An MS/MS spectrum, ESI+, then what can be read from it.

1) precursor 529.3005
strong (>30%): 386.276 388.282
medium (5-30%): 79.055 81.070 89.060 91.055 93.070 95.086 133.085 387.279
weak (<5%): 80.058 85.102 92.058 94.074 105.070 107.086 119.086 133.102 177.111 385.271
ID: Best ion formula, uncertain: C28H41N4O6+. This spectrum alone may not be enough to confirm it. Eluted at 1.5 min. Collision energy 25.

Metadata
Organism: Mus musculus
MS platform: Thermo Q Exactive Plus Orbitrap
Study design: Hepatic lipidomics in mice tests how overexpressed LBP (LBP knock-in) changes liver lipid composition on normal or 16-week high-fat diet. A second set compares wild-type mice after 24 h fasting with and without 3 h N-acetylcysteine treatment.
Treatment: 24 h fasting, no NAC
Material: liver
Method: positive mode, reversed phase C18
Genotype: wild type
Sample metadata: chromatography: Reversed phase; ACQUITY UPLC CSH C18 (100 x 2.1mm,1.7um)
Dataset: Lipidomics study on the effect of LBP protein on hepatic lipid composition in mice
